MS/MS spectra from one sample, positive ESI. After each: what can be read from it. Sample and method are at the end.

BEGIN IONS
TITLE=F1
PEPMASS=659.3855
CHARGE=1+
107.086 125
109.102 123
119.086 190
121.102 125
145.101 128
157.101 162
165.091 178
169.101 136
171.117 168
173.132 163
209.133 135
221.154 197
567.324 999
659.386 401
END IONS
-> Small ions: 171.117 C13H15+, 121.102 C9H13+, 119.086 C9H11+, 109.102 C8H13+, 107.086 C8H11+. RT 12.5 min.

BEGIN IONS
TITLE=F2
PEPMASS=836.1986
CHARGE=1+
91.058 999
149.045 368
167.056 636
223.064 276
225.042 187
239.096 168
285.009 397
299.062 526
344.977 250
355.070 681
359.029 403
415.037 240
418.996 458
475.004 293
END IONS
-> Likely siloxane background ion. Confidence 0.95. RT 12.6 min.

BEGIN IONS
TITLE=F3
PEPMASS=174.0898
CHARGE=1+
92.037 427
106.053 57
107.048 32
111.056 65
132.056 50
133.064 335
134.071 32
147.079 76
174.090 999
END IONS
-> Precursor loses HCN to 147.079. Small ions: 134.071 C7H8N3+, 132.056 C7H6N3+. RT 12.6 min.

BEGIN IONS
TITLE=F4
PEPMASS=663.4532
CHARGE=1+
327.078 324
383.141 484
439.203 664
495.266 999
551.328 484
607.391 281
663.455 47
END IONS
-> Precursor loses C4H8 to 607.391. Tentative formulas, best first: C42H64O4P+, score 0.55; C44H59N2O3+, score 0.11. The first would be C42H63O4P as [M+H]+. Under C42H64O4P+: fragments: 607.391 C38H56O4P+, 551.328 C34H48O4P+, 495.266 C30H40O4P+, 439.203 C26H32O4P+, 383.141 C22H24O4P+, 327.078 C18H16O4P+. RT 12.6 min.

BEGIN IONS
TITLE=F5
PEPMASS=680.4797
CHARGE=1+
327.077 167
383.141 372 C22H24O4P+
439.203 600 C26H32O4P+
495.266 999 C30H40O4P+
551.329 541 C34H48O4P+
607.391 567 C38H56O4P+
663.454 314 C42H64O4P+
END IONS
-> Likely Tris(2,4-di-tert-butylphenyl)phosphate, CC(C)(C)c1ccc(OP(=O)(Oc2ccc(C(C)(C)C)cc2C(C)(C)C)Oc2ccc(C(C)(C)C)cc2C(C)(C)C)c(C(C)(C)C)c1 (C42H63O4P, [M+NH4]+). Likely class: Organic phosphoric acids and derivatives. Confidence 0.84. RT 12.7 min.
Candidates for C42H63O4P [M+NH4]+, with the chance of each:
Tris(2,4-di-tert-butylphenyl)phosphate, CC(C)(C)c1ccc(OP(=O)(Oc2ccc(C(C)(C)C)cc2C(C)(C)C)Oc2ccc(C(C)(C)C)cc2C(C)(C)C)c(C(C)(C)C)c1 0.84
none of these 0.16

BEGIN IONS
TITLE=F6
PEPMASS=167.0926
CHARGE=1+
85.077 40 C4H9N2+
109.076 171 C6H9N2+
110.084 41
111.092 59 C6H11N2+
112.087 41 C5H10N3+
124.087 78 C6H10N3+
125.082 999 C5H9N4+
126.103 75
150.103 249
167.092 135 precursor
END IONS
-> C7H11N4O+; most likely C7H10N4O as [M+H]+. No structure assigned. Likely class: Organonitrogen compounds. Confidence 0.90. RT 12.7 min.
Candidates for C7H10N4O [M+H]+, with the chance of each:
CC(=O)Nc1nc(C)nc(C)n1 (in silico) 0.09
CC(=O)Nc1nnc(C)c(C)n1 (in silico) 0.05
N-(4-amino-2-methylpyrimidin-5-yl)acetamide, CC(=O)Nc1cnc(C)nc1N 0.04
none of these 0.82

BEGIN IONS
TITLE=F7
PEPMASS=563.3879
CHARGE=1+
119.086 281 C9H11+
133.101 999
143.086 190 C11H11+
145.101 343
157.101 423 C12H13+
165.091 231 C10H13O2+
171.117 426 C13H15+
173.133 440 C13H17+
199.149 179 C15H19+
203.143 196 C14H19O+
221.133 195 C17H17+
221.154 320 C14H21O2+
471.326 694 C33H43O2+
563.386 373 precursor
END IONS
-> C40H51O2+; most likely C40H50O2 as [M+H]+. No structure assigned. Likely class: Prenol lipids. Confidence 0.80. RT 12.7 min.

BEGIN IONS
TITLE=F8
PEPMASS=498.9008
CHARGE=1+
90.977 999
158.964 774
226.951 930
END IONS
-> Reads as salt cluster ion (C7H3O10F6Na6+). Confidence 0.96. RT 12.8 min.

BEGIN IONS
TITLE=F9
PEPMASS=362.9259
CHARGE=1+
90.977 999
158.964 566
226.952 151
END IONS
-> Reads as salt cluster ion (C5H5O10Na6+). Confidence 0.94. RT 12.9 min.

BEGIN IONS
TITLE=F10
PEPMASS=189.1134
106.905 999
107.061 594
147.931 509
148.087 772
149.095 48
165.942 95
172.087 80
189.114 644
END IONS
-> The ion is C10H13N4+. RT 12.9 min.

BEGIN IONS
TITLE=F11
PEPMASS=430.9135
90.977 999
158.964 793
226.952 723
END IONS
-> Reads as salt cluster ion (C6H6O12Na7+). Confidence 0.84. RT 12.9 min.

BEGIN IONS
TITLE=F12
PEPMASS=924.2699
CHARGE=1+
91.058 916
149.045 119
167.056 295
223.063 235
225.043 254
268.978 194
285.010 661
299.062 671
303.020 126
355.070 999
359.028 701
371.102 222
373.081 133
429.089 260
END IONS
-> Likely siloxane background ion. Confidence 0.95. RT 12.9 min.

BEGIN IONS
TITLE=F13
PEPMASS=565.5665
281.295 274 C18H37N2+
282.279 999 C18H36NO+
299.305 165
309.326 274 C20H41N2+
310.310 972 C20H40NO+
327.337 171
565.567 100 precursor
END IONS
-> Likely N-[2-(hexadecanoylamino)ethyl]octadecanamide, CCCCCCCCCCCCCCCCCC(=O)NCCNC(=O)CCCCCCCCCCCCCCC or a close isomer (C36H72N2O2, [M+H]+). Likely class: Fatty Acyls. Confidence 0.73. RT 13.0 min.
Candidates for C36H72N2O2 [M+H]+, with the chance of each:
N-[2-(hexadecanoylamino)ethyl]octadecanamide, CCCCCCCCCCCCCCCCCC(=O)NCCNC(=O)CCCCCCCCCCCCCCC 0.73
none of these 0.27

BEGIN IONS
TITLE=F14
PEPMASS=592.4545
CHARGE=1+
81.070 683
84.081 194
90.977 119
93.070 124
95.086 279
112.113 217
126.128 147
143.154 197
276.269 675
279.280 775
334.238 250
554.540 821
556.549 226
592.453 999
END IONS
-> Small ions: 143.154 C8H19N2+, 126.128 C8H16N+, 112.113 C7H14N+, 95.086 C7H11+, 93.070 C7H9+, 84.081 C5H10N+, 81.070 C6H9+. Often a marker: 84.081 (lysine or pipecolate immonium); isomers are possible. RT 13.1 min.

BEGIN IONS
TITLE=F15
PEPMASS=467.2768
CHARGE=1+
81.071 104 C6H9+
83.086 62 C6H11+
85.102 84 C6H13+
95.086 145 C7H11+
97.102 41 C7H13+
98.985 153 H4O4P+
109.102 73 C8H13+
137.000 49 C3H6O4P+
155.010 457 C3H8O5P+
313.274 999 C19H37O3+
449.267 102 C22H42O7P+
END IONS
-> Tentative composition C22H44O8P+. Confidence 0.68. RT 13.1 min.

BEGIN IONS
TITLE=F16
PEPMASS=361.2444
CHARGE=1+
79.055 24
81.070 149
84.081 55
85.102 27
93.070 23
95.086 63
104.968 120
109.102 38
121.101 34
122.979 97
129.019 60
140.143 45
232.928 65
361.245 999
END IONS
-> Small ions: 140.143 C9H18N+, 129.019 C5H5O4+, 121.101 C9H13+, 109.102 C8H13+, 95.086 C7H11+, 93.070 C7H9+, 85.102 C6H13+, 84.081 C5H10N+, 81.070 C6H9+, 79.055 C6H7+. Often a marker: 84.081 (lysine or pipecolate immonium); isomers are possible. RT 13.1 min.

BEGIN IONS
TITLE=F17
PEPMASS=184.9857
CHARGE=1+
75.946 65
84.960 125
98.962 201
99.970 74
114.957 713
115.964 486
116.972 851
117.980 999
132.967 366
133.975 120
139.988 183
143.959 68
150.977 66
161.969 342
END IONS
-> Likely inorganic or metal-containing ion. Confidence 0.80. RT 13.1 min.

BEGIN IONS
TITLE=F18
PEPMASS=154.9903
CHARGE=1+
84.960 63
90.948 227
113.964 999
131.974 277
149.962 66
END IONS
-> Likely inorganic or metal-containing ion. Confidence 0.80. RT 13.1 min.

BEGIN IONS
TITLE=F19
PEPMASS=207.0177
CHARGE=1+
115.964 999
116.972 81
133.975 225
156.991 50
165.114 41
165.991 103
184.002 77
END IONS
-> Likely inorganic or metal-containing ion. A better scan would help confirm this. Confidence 0.78. RT 13.1 min.

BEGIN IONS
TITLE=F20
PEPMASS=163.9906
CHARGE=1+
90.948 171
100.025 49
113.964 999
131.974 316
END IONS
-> Likely inorganic or metal-containing ion. Confidence 0.80. RT 13.1 min.

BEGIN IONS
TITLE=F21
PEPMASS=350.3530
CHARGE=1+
75.092 106 C3H11N2+
81.071 427 C6H9+
84.081 103 C5H10N+
95.086 135 C7H11+
112.112 298 C7H14N+
126.128 243 C8H16N+
129.139 103 C7H17N2+
143.154 252 C8H19N2+
194.190 56 C13H24N+
197.201 61 C12H25N2+
214.228 170 C12H28N3+
265.264 45
279.279 247 C18H35N2+
350.353 999 precursor
END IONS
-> [M+H]+ of C22H43N3; a weak lead is CC(C)=CCCC(C)=CCCC(C)=CCNCCCNCCCCN or something close to it. Likely class: Organonitrogen compounds. Confidence 0.52. RT 13.1 min.

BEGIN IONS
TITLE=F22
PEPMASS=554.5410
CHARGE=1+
75.092 106 C3H11N2+
81.070 999 C6H9+
84.081 101 C5H10N+
95.086 241 C7H11+
112.112 308 C7H14N+
121.101 81 C9H13+
126.128 146 C8H16N+
137.133 176 C10H17+
143.154 236 C8H19N2+
197.201 124 C12H25N2+
276.269 734 C19H34N+
279.280 826 C18H35N2+
333.326 139
554.541 551 precursor
END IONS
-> Tentative composition C37H68N3+. Confidence 0.57. RT 13.1 min.

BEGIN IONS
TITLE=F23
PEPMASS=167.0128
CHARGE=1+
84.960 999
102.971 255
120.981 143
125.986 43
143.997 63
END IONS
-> Likely inorganic or metal-containing ion. Confidence 0.80. RT 13.1 min.

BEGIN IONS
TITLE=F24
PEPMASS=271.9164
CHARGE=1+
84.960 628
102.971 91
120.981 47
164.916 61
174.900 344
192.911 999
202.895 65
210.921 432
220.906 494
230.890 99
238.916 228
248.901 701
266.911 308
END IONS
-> Likely inorganic or metal-containing ion. Confidence 0.80. RT 13.1 min.

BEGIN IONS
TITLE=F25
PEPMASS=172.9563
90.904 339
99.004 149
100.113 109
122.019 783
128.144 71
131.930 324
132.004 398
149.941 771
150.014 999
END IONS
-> Reads as iron adduct ion (FeC4H6N2Cl+). A better scan would help confirm this. Confidence 0.95. RT 13.1 min.

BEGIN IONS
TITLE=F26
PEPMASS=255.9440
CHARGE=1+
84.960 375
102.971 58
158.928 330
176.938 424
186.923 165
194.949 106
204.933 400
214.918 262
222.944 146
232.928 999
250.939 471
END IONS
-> Likely inorganic or metal-containing ion. Confidence 0.80. RT 13.1 min.

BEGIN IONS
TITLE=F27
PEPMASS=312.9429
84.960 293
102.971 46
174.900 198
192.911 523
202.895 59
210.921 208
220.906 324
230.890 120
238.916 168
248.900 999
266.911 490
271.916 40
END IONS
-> Likely inorganic or metal-containing ion. Confidence 0.80. RT 13.1 min.

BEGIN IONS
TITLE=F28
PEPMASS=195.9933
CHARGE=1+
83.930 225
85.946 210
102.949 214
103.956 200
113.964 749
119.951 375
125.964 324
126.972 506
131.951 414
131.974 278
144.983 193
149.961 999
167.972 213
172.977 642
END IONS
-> Likely inorganic or metal-containing ion. Confidence 0.80. RT 13.1 min.

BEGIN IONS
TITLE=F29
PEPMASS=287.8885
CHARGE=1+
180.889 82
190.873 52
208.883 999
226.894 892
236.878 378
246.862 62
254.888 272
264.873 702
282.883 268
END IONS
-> Likely inorganic or metal-containing ion. Confidence 0.80. RT 13.1 min.

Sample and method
Source given for the study: environmental samples
Acquired on: Q Exactive
Study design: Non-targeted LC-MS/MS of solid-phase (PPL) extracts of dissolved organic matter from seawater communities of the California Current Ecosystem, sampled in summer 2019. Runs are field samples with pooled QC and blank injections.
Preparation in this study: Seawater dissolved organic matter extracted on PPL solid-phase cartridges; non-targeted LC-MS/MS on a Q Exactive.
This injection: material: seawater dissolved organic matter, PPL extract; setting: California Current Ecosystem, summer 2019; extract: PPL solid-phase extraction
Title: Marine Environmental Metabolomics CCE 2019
